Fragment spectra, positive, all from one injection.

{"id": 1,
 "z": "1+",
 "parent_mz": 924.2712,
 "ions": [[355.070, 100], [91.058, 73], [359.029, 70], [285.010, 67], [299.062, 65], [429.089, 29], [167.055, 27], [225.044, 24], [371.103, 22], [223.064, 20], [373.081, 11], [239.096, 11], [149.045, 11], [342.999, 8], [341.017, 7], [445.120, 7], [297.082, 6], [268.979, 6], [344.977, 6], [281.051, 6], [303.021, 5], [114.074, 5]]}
Likely siloxane background ion. It comes off at 11.5 min.

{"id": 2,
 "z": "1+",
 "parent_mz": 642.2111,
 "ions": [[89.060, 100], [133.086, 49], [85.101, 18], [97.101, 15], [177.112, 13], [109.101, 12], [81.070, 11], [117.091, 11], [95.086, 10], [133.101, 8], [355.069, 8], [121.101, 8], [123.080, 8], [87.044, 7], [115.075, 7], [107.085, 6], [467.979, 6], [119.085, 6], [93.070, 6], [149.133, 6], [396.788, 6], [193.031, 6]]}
Small ions: 133.101 C10H13+, 133.086 C6H13O3+, 123.080 C8H11O+, 121.101 C9H13+, 119.085 C9H11+, 117.091 C6H13O2+, 115.075 C6H11O2+, 109.101 C8H13+, 107.085 C8H11+, 97.101 C7H13+, 95.086 C7H11+, 93.070 C7H9+, 89.060 C4H9O2+, 87.044 C4H7O2+, 85.101 C6H13+, 81.070 C6H9+. Ranked ion formulas (unconfirmed): C32H37NO11P+ (score 0.08, explains 93%). It comes off at 11.6 min.

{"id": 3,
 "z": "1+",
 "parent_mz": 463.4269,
 "ions": [[182.154, 100, "C11H20NO+"], [199.181, 36, "C11H23N2O+"], [95.086, 17, "C7H11+"], [107.086, 17, "C8H11+"], [446.400, 15, "C29H52NO2+ loss of NH3"], [135.117, 14, "C10H15+"], [81.070, 14, "C6H9+"], [109.101, 11, "C8H13+"], [123.117, 10, "C9H15+"], [111.117, 10, "C8H15+"], [83.086, 9, "C6H11+"], [153.091, 8, "C9H13O2+"], [171.138, 8, "C10H19O2+"], [149.095, 8], [149.023, 7], [163.112, 7, "C11H15O+"], [121.101, 7, "C9H13+"], [93.070, 7, "C7H9+"], [137.096, 7, "C9H13O+"], [198.149, 6, "C11H20NO2+"], [79.055, 6, "C6H7+"], [165.093, 6]]}
Composition C29H55N2O2+; not identified further. A better scan would help confirm this. It comes off at 11.6 min.

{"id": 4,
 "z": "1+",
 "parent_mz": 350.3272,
 "ions": [[131.107, 100, "C7H15O2+"], [115.112, 98, "C7H15O+"], [173.153, 27, "C10H21O2+ loss of C9H23NO2"], [111.117, 17, "C8H15+"], [191.164, 17, "C10H23O3+ loss of C9H21NO"], [149.118, 13, "C7H17O3+"], [75.044, 12, "C3H7O2+"], [103.076, 11, "C5H11O2+"], [203.165, 10], [117.091, 10, "C6H13O2+"], [97.101, 8, "C7H13+"], [99.080, 8, "C6H11O+"], [81.070, 6, "C6H9+"], [140.871, 5], [154.185, 4], [118.139, 4], [79.995, 4]]}
Ion formula probably C19H44NO4+. It comes off at 11.6 min.

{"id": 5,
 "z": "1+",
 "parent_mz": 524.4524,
 "ions": [[89.060, 100], [85.101, 19, "C6H13+"], [131.107, 19, "C7H15O2+"], [257.248, 17, "C16H33O2+"], [315.290, 15], [97.101, 7, "C7H13+"], [87.044, 6, "C4H7O2+"], [95.086, 6, "C7H11+"], [109.101, 6, "C8H13+"], [133.086, 5], [111.117, 5, "C8H15+"], [239.148, 5, "C10H23O6+"], [107.086, 5, "C8H11+"], [147.102, 5, "C7H15O3+"], [81.070, 5, "C6H9+"], [117.091, 5, "C6H13O2+"], [133.101, 5, "C10H13+"], [151.112, 4, "C10H15O+"], [83.086, 4], [119.086, 3], [105.070, 3], [123.117, 3]]}
[M+NH4]+ of C28H58O7; a weak lead is CCCCCCCCCCCCCCOCC(C)OCC(C)OCCOCCOCCOCCO or something close to it. Likely class: Organooxygen compounds. It comes off at 11.7 min.

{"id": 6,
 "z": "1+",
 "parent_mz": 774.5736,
 "ions": [[270.243, 100, "C16H32NO2+"], [118.123, 45, "C6H16NO+"], [252.232, 25, "C16H30NO+"], [83.086, 16, "C6H11+"], [153.128, 13, "C10H17O+"], [288.253, 13, "C16H34NO3+"], [100.112, 12, "C6H14N+"], [440.374, 12, "C26H50NO4+"], [628.515, 9, "C36H70NO7+ loss of C6H10O4"], [458.384, 8, "C26H52NO5+"], [144.102, 6, "C7H14NO2+"], [171.138, 5, "C10H19O2+"], [135.117, 5, "C10H15+"]]}
[M+H]+ of C42H79NO11; a weak lead is Rhizoleucinoside, CCCCCCCC(CC(=O)NC(CO)CC(C)C)OC(=O)CC(CCCCCCC)OC(=O)CC(CCCCCCC)OC1OC(C)C(O)C(O)C1O or something close to it. It comes off at 11.7 min.
Ranked candidates for C42H79NO11 [M+H]+: Rhizoleucinoside, CCCCCCCC(CC(=O)NC(CO)CC(C)C)OC(=O)CC(CCCCCCC)OC(=O)CC(CCCCCCC)OC1OC(C)C(O)C(O)C1O 0.53; something else 0.47

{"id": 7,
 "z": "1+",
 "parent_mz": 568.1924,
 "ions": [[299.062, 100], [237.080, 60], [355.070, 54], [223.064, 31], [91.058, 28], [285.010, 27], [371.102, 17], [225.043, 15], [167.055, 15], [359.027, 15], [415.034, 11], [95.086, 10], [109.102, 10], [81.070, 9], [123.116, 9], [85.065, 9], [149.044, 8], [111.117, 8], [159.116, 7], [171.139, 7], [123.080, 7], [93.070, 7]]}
Likely siloxane background ion. It comes off at 11.8 min.

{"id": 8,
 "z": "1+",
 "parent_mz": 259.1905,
 "ions": [[129.055, 100, "C6H9O3+ loss of C8H18O"], [111.044, 92, "C6H7O2+ loss of C8H20O2"], [101.060, 88, "C5H9O2+ loss of C9H18O2"], [147.065, 83, "C6H11O4+ loss of C8H16"], [83.049, 15, "C5H7O+ loss of C9H20O3"], [256.934, 4], [226.986, 4]]}
Likely Mono(2-ethylhexyl) adipate, CCCCC(CC)COC(=O)CCCCC(=O)O or a close isomer (C14H26O4, [M+H]+). It comes off at 11.9 min.
Ranked candidates for C14H26O4 [M+H]+: Mono(2-ethylhexyl) adipate, CCCCC(CC)COC(=O)CCCCC(=O)O 0.25; Diisobutyl adipate, CC(C)COC(=O)CCCCC(=O)OCC(C)C 0.04; something else 0.71

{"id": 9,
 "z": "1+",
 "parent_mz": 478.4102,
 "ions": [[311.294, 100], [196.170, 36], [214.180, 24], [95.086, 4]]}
Composition C26H56NO6+; not identified further. Much of the strong signal is not assigned to this ion. It comes off at 12.0 min.

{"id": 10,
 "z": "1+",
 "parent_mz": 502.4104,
 "ions": [[299.258, 100, "C18H35O3+"], [95.086, 92, "C7H11+"], [81.070, 60, "C6H9+"], [109.101, 58, "C8H13+"], [97.101, 54, "C7H13+"], [245.226, 46, "C18H29+"], [281.247, 45, "C18H33O2+"], [263.237, 44, "C18H31O+"], [123.117, 38, "C9H15+"], [83.086, 35, "C6H11+"], [111.117, 28, "C8H15+"], [107.086, 25, "C8H11+"], [121.101, 24, "C9H13+"], [147.117, 23, "C11H15+"], [313.274, 23, "C19H37O3+ loss of C9H19NO3"], [137.133, 23, "C10H17+"], [161.132, 22, "C12H17+"], [155.143, 22, "C10H19O+"], [133.101, 20, "C10H13+"], [159.101, 20, "C8H15O3+"], [141.128, 19, "C9H17O+"], [165.128, 19, "C11H17O+"]]}
C28H56NO6+; most likely C28H52O6 as [M+NH4]+. No structure assigned. It comes off at 12.2 min.

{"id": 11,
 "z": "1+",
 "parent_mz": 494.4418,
 "ions": [[171.138, 100, "C10H19O2+"], [85.101, 76, "C6H13+"], [117.091, 45, "C6H13O2+"], [227.237, 23, "C15H31O+"], [99.117, 15, "C7H15+"], [285.280, 14], [109.101, 12, "C8H13+"], [123.117, 11, "C9H15+"], [81.070, 11, "C6H9+"], [95.086, 10, "C7H11+"], [97.102, 8, "C7H13+"], [111.117, 8, "C8H15+"], [113.132, 7, "C8H17+"], [107.085, 7, "C8H11+"], [83.086, 6, "C6H11+"], [121.101, 6, "C9H13+"], [169.195, 6, "C12H25+"], [437.769, 6], [93.070, 6, "C7H9+"], [139.075, 6, "C8H11O2+"], [135.081, 6, "C9H11O+"], [179.043, 6]]}
C27H60NO6+; most likely C27H56O6 as [M+NH4]+. No structure assigned. Likely class: Organooxygen compounds. A better scan would help confirm this. It comes off at 12.2 min.
Ranked candidates for C27H56O6 [M+NH4]+: CCCCCCCCCCCCOCC(C)OCC(C)OCC(C)OCC(C)OCC(C)O (in silico) 0.18; CCCCCCCCCCCCOC(C)COC(C)COC(C)COC(C)COC(C)CO 0.07; something else 0.75

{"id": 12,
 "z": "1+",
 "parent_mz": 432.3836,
 "ions": [[136.112, 100, "C9H14N+"], [119.086, 78, "C9H11+"], [168.138, 62, "C10H18NO+"], [151.112, 42, "C10H15O+"], [93.070, 38, "C7H9+"], [91.054, 22, "C7H7+"], [432.380, 10, "C28H50NO2+ (precursor)"], [133.101, 9, "C10H13+"], [107.086, 9, "C8H11+"], [95.086, 7, "C7H11+"], [400.360, 7], [81.070, 7, "C6H9+"], [150.128, 7, "C10H16N+"], [282.280, 5], [111.117, 5, "C8H15+"], [125.097, 5, "C8H13O+"], [109.065, 5, "C7H9O+"], [121.101, 4, "C9H13+"], [110.096, 4, "C7H12N+"], [109.102, 4, "C8H13+"], [79.055, 4], [94.978, 3]]}
C28H50NO2+; most likely C28H49NO2 as [M+H]+. No structure assigned. It comes off at 12.2 min.

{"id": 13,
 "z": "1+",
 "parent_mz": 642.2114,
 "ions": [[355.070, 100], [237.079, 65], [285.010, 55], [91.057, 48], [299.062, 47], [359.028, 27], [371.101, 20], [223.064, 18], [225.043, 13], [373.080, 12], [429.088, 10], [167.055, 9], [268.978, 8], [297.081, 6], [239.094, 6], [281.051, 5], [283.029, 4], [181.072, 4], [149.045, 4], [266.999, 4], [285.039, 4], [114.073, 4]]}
Likely siloxane background ion. It comes off at 12.4 min.

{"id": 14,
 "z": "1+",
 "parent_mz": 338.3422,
 "ions": [[338.342, 100, "C22H44NO+ (precursor)"], [83.086, 71, "C6H11+"], [97.101, 64, "C7H13+"], [95.085, 46, "C7H11+"], [81.070, 43, "C6H9+"], [303.304, 41, "C22H39+ loss of H2O + NH3"], [321.316, 41, "C22H41O+ loss of NH3"], [135.117, 38, "C10H15+"], [109.101, 32, "C8H13+"], [121.101, 31, "C9H13+"], [111.117, 26, "C8H15+"], [149.132, 23, "C11H17+ loss of C11H27NO"], [85.101, 20, "C6H13+"], [114.091, 20, "C6H12NO+"], [100.076, 19, "C5H10NO+"], [111.081, 19, "C7H11O+"], [97.065, 18, "C6H9O+"], [93.070, 17, "C7H9+"], [107.086, 15, "C8H11+"], [163.148, 15, "C12H19+ loss of C10H25NO"], [123.117, 15, "C9H15+"], [125.096, 15, "C8H13O+"]]}
C22H44NO+; most likely C22H43NO as [M+H]+. No structure assigned. It comes off at 12.5 min.

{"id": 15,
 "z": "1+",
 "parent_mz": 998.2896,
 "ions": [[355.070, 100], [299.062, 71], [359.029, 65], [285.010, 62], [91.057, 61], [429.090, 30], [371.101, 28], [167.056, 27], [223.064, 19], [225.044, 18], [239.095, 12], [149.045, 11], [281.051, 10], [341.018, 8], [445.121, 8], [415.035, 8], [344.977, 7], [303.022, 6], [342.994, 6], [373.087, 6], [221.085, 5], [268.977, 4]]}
Likely siloxane background ion. It comes off at 12.5 min.

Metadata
Source given for the study: environmental samples
MS platform: Q Exactive
Preparation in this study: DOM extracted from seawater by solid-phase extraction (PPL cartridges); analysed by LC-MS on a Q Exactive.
Setting: coral reef
Extract: solid-phase extraction (PPL)
Method: Q Exactive LC-MS
Material: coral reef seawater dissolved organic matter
Title: DOM - Curacao Coral Reef
